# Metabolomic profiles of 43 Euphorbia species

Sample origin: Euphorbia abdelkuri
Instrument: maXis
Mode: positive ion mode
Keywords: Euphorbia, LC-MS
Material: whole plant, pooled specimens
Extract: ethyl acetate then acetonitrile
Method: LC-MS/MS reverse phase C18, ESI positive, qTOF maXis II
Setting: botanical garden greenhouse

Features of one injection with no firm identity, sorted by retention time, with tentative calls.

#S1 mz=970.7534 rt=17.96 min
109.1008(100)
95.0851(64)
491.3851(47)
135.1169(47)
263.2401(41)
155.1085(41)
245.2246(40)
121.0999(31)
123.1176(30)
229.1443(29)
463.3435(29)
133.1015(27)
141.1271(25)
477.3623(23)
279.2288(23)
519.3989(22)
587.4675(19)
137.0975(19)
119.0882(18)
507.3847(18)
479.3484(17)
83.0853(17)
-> Fragments with one fitting formula: 141.1271 C9H17O+, 109.1008 C8H13+, 95.0851 C7H11+, 83.0853 C6H11+. No formula scored well. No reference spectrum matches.

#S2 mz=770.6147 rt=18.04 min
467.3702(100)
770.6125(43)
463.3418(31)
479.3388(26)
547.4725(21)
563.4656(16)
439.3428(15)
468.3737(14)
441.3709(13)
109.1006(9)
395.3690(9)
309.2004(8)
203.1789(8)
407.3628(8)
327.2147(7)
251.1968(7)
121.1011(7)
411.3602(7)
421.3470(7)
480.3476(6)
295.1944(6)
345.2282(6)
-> Fragments with one fitting formula: 109.1006 C8H13+. No formula scored well. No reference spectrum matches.

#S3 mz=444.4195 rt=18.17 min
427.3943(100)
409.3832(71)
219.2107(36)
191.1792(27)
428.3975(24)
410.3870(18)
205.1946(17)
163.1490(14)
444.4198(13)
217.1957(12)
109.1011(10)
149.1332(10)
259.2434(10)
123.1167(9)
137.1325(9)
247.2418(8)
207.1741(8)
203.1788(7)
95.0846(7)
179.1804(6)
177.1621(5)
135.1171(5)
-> Neutral losses: H2O + NH3 to 409.3832. Fragments with one fitting formula: 123.1167 C9H15+, 109.1011 C8H13+, 95.0846 C7H11+. No formula scored well. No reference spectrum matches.
